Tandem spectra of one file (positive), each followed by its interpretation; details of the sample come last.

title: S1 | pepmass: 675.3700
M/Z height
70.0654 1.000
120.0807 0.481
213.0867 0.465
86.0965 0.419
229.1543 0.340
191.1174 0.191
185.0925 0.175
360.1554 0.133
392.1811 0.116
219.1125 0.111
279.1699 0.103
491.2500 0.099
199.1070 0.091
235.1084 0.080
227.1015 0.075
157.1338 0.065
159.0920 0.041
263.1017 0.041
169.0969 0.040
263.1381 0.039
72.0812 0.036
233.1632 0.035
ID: Fragments with one fitting formula: 157.1338 C8H17N2O+, 120.0807 C8H10N+, 86.0965 C5H12N+, 70.0654 C4H8N+. Retention 4.0 min.

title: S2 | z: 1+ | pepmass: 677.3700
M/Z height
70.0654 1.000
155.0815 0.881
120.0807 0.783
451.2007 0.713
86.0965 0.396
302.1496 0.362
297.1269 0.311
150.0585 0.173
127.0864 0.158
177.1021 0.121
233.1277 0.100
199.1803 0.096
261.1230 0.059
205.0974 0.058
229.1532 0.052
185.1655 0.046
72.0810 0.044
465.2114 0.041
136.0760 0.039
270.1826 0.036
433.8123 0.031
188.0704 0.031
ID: Ion formula probably C33H53N6O7S+. Retention 3.9 min.
Fragment ions: 70.0654 C4H8N+; 72.0810 C4H10N+; 86.0965 C5H12N+; 120.0807 C8H10N+; 127.0864 C6H11N2O+; 150.0585 C5H12NO2S+; 155.0815 C7H11N2O2+; 177.1021 C10H13N2O+; 185.1655 C10H21N2O+; 199.1803 C11H23N2O+; 205.0974 C11H13N2O2+; 233.1277 C13H17N2O2+; 261.1230 C14H17N2O3+; 451.2007 C21H31N4O5S+; 465.2114 C17H33N6O7S+

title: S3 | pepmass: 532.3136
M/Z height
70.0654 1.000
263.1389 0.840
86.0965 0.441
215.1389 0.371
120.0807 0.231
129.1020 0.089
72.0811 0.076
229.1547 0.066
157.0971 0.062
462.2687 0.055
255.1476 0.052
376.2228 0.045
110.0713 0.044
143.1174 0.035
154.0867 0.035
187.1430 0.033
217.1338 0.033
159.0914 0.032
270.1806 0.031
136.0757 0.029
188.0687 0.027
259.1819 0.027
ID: C27H42N5O6+; most likely C27H41N5O6 as [M+H]+. No structure assigned. Retention 3.9 min.
Fragment ions: 70.0654 C4H8N+; 72.0811 C4H10N+; 86.0965 C5H12N+; 110.0713 C5H8N3+; 120.0807 C8H10N+; 129.1020 C6H13N2O+; 157.0971 C7H13N2O2+; 215.1389 C10H19N2O3+; 229.1547 C11H21N2O3+; 263.1389 C14H19N2O3+; 376.2228 C20H30N3O4+

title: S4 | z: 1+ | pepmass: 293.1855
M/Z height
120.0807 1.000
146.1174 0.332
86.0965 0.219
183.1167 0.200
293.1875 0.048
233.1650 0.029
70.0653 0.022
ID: [M+H]+ of C16H24N2O3; a weak lead is COC(=O)C(CC(C)C)NC(=O)C(N)Cc1ccccc1 or something close to it. Retention 3.9 min.
Fragment ions: 86.0965 C5H12N+; 120.0807 C8H10N+; 146.1174 C7H16NO2+; 183.1167 C14H15+; 293.1875 precursor
Chance of each structure for C16H24N2O3 [M+H]+: COC(=O)C(CC(C)C)NC(=O)C(N)Cc1ccccc1, p=28%; COC(=O)C(Cc1ccccc1)NC(=O)C(N)CC(C)C, p=7%; CCC(C)C(NC(=O)C(N)Cc1ccccc1)C(=O)OC (in silico), p=3%; not listed, p=62%

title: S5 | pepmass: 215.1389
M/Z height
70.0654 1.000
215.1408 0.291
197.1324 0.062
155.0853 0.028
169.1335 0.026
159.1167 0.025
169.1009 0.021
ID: [M+H]+ of C10H18N2O3; a weak lead is H-Pro-Val-OH, CC(C)C(NC(=O)C1CCCN1)C(=O)O or something close to it. Retention 3.8 min.
Fragment ions: 70.0654 C4H8N+; 215.1408 precursor
Chance of each structure for C10H18N2O3 [M+H]+: H-Pro-Val-OH, CC(C)C(NC(=O)C1CCCN1)C(=O)O, p=38%; not listed, p=62%

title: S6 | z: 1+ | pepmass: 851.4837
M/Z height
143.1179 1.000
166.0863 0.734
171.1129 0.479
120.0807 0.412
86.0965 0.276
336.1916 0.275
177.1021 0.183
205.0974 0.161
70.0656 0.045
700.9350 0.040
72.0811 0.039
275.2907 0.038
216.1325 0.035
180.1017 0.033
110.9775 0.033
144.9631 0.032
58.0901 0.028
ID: Fragments with one fitting formula: 171.1129 C8H15N2O2+, 143.1179 C7H15N2O+, 120.0807 C8H10N+, 86.0965 C5H12N+. Retention 3.8 min.

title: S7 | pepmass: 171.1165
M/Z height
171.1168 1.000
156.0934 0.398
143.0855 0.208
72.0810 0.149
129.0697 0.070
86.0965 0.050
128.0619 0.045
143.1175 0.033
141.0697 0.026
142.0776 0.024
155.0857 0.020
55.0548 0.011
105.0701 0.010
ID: Losses from the precursor: C2H4 to 143.0855, C3H6 to 129.0697. Fragments with one fitting formula: 155.0857 C12H11+, 143.0855 C11H11+, 141.0697 C11H9+, 129.0697 C10H9+. Retention 3.9 min.

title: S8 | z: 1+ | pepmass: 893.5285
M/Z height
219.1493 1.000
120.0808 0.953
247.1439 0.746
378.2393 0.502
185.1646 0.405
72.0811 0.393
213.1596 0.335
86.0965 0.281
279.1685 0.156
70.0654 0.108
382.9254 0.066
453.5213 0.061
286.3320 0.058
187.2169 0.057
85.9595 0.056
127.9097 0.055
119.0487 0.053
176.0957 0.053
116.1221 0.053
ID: Fragments with one fitting formula: 120.0808 C8H10N+, 119.0487 C8H7O+, 86.0965 C5H12N+, 72.0811 C4H10N+, 70.0654 C4H8N+. Retention 3.8 min.

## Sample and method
Source given for the study: environmental samples
Instrument: Q Exactive
Study design: Environmental samples from many habitats (soil, sediment, water, plants, animals) contributed to the Earth Microbiome Project were profiled by untargeted LC-MS/MS. The design is a cross-habitat survey without a single intervention; blanks and QC mixes are included.
Run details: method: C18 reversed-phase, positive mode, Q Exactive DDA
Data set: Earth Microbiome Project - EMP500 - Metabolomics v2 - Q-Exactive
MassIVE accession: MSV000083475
